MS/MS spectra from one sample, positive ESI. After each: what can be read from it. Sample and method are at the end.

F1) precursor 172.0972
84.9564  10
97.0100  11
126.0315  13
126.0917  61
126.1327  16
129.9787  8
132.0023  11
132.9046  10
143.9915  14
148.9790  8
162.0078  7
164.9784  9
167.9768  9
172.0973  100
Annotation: C8H14NO3+; most likely C8H13NO3 as [M+H]+. No structure assigned. tR 3.1 min.

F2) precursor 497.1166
86.0963  6 = C5H12N+
130.0487  14
136.0625  100
137.0629  13
142.0863  6
152.0554  7
159.0622  9
175.0504  5
176.0492  7
177.0331  20
178.0310  4
243.0420  4
259.1127  6
261.1291  5 = C8H17N6O4+
291.0789  4
293.1061  8
306.0692  5
348.0694  28
349.0715  5
378.3509  5
408.2462  4
419.1228  4
428.0382  50
429.0484  7
430.0822  4
433.0961  6
437.1501  22
497.1142  63 = C18H22N6O9P+ precursor
Annotation: Tentative composition C18H22N6O9P+. This scan alone may not settle the call. Confidence 0.71. tR 3.1 min.
Possible structures for C18H21N6O9P [M+H]+ (probability): 2-Amino-3-hydroxy-4-methylbenzoyl-AMP, Cc1ccc(C(=O)OP(=O)(O)OCC2OC(n3cnc4c(N)ncnc43)C(O)C2O)c(N)c1O 0.25; Cc1ncc(COP(=O)(O)OC2C(CO)OC(n3cnc4c(N)ncnc43)C2O)c(C=O)c1O 0.04; something else 0.71

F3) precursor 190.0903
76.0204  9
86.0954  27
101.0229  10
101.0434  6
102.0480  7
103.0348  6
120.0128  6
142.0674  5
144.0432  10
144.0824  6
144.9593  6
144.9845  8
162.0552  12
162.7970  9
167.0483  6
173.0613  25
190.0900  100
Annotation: Tentative composition C8H16NO2S+. This scan alone may not settle the call. tR 3.1 min.

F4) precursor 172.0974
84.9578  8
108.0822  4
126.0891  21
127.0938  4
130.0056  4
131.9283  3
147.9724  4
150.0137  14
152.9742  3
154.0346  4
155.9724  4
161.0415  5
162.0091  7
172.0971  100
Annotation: Tentative composition C8H14NO3+. This scan alone may not settle the call. tR 3.1 min.

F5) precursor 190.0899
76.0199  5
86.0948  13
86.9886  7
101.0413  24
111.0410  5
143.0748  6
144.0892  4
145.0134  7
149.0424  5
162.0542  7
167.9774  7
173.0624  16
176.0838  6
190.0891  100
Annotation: Tentative composition C8H16NO2S+. tR 3.1 min.

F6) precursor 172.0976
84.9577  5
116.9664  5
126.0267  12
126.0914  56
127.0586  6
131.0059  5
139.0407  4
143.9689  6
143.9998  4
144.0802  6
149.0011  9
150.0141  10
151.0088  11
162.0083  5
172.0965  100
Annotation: Tentative composition C8H14NO3+. tR 3.1 min.

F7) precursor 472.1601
104.0549  6
120.0442  15 = C7H6NO+
148.0503  4
161.0511  6
165.1089  4
178.0736  100
179.0719  10
180.0882  4
247.1374  4
278.0460  4
296.1056  7
297.1122  14
298.1769  4
309.2930  4
315.1182  5
322.1238  4
335.1043  4
337.1258  4
345.1344  4
407.7023  5
411.1609  4
427.5258  4
447.0185  4
469.2408  6
470.0935  4
470.1298  4
470.2001  4
472.1595  73 = C20H22N7O7+ precursor
Annotation: Tentative composition C20H22N7O7+. Likely class: Carboxylic acids and derivatives. Confidence 0.56. tR 3.2 min.
Possible structures for C20H21N7O7 [M+H]+ (probability): 10-Formyldihydrofolate, Nc1nc2c(c(=O)[nH]1)N=C(CN(C=O)c1ccc(C(=O)NC(CCC(=O)O)C(=O)O)cc1)CN2 0.46; something else 0.54

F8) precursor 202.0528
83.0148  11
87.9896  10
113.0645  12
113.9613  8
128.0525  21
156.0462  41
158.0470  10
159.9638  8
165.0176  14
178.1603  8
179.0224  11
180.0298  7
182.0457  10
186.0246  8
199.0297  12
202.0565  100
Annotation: Losses from the precursor: HF to 182.0457, CH2O2 to 156.0462, C2H2O3 to 128.0525. Formula: undetermined. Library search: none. tR 3.3 min.

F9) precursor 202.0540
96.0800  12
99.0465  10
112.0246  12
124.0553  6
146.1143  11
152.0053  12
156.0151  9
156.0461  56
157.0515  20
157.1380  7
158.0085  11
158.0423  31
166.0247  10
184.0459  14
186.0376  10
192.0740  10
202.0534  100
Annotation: Tentative composition C8H12NO3S+. This scan alone may not settle the call. tR 3.3 min.

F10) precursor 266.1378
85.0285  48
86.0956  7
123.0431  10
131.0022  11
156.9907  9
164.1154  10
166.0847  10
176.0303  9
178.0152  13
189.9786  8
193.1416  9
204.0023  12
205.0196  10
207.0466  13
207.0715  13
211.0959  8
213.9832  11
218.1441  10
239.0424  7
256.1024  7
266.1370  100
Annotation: Tentative composition C14H20NO4+. This scan alone may not settle the call. tR 3.3 min.

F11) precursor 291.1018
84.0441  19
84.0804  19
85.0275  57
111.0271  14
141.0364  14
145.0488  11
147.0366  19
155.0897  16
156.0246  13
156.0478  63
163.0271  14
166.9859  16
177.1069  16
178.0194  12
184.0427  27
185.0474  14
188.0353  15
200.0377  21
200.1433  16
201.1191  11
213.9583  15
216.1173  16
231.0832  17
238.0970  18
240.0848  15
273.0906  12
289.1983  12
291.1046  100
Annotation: Losses from the precursor: H2O to 273.0906, C3H9NO2 to 200.0377. By mass alone: 84.0804 C5H10N+, 84.0441 C4H6NO+. Often a marker: 84.0804 (lysine or pipecolate immonium), 84.0441 (glutamate or glutamine fragment); isomers are possible. Ranked ion formulas (unconfirmed): C11H19N2O5S+, score 0.14. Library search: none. tR 3.3 min.

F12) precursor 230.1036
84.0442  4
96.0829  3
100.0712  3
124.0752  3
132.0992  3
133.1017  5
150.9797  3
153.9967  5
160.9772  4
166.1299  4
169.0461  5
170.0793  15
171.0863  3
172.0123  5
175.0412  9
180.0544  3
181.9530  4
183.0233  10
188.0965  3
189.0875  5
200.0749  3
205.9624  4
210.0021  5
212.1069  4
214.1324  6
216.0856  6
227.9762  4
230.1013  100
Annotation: Tentative composition C10H16NO5+. This scan alone may not settle the call. tR 3.4 min.

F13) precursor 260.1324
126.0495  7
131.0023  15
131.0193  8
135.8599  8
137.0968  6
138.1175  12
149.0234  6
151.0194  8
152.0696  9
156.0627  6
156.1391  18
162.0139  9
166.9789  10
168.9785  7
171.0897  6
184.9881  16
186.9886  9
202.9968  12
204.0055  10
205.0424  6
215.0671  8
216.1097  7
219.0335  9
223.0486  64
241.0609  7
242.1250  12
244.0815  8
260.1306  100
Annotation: By mass alone: 156.1391 C9H18NO+, 137.0968 C9H13O+. Formula: undetermined. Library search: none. tR 3.4 min.

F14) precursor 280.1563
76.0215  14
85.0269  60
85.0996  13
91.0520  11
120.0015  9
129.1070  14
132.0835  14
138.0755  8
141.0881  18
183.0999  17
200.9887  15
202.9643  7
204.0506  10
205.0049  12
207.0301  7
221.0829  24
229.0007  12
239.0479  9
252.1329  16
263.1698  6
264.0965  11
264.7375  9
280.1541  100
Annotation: Tentative composition C15H22NO4+. This scan alone may not settle the call. tR 3.5 min.

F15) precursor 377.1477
84.0832  9
118.0825  5
120.0818  9 = C8H10N+
135.0639  5
149.0654  6
154.0373  7
172.0879  12 = C10H10N3+
177.0834  6
179.0514  6
182.0845  7
187.1104  7
195.0494  7
198.7649  7
216.0793  9 = C16H10N+
243.0894  46
244.0871  16 = C16H10N3+
256.0972  5 = C15H14NO3+
286.1782  6
312.0413  5
320.1496  5
344.0049  5
344.6856  6
348.6662  6
351.2380  6
359.1483  6
360.1513  7
374.9243  5
377.1487  100 = C17H21N4O6+ precursor
Annotation: Tentatively Riboflavin, Cc1cc2nc3c(=O)[nH]c(=O)nc-3n(CC(O)C(O)C(O)CO)c2cc1C (C17H20N4O6, [M+H]+). Likely class: Pteridines and derivatives. Confidence 0.56. tR 3.7 min.
Possible structures for C17H20N4O6 [M+H]+ (probability): Riboflavin, Cc1cc2nc3c(=O)[nH]c(=O)nc-3n(CC(O)C(O)C(O)CO)c2cc1C 0.56; Cc1ccc2c(nc3c(=O)[nH]c(=O)nc-3n2CC(O)C(O)C(O)CO)c1C 0.06; something else 0.38

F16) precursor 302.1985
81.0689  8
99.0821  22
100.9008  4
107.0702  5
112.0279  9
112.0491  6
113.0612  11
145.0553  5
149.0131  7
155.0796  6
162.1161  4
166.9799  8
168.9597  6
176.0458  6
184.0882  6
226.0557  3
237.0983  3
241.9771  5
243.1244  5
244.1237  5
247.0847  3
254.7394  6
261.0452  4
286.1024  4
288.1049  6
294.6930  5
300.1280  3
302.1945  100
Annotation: Composition C15H28NO5+; not identified further. This scan alone may not settle the call. tR 3.7 min.

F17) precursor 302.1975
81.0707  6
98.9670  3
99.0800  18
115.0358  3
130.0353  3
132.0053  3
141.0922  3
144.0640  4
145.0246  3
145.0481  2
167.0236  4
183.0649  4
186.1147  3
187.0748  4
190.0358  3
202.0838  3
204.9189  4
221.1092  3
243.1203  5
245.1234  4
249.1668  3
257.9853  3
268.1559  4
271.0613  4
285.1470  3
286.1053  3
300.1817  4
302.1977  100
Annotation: Composition C15H28NO5+; not identified further. This scan alone may not settle the call. tR 3.7 min.

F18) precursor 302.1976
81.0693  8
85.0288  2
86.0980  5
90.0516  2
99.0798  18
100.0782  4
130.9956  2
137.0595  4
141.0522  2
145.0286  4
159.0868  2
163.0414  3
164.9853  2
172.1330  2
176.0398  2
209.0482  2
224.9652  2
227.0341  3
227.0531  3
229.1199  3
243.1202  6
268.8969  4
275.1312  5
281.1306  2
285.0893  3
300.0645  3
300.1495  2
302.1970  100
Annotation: Composition C15H28NO5+; not identified further. This scan alone may not settle the call. tR 3.7 min.

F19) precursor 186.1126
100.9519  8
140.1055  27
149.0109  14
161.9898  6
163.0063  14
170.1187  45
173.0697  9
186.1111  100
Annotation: Composition C9H16NO3+; not identified further. tR 3.8 min.

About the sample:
Species: Mus musculus
Mass spectrometer: Bruker impact HD (Q-TOF)
Preparation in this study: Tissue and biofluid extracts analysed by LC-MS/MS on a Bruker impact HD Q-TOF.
This injection: treatment: poly(I:C) (maternal immune stimulation); time: embryonic day 17.5; material: fetal liver
Study: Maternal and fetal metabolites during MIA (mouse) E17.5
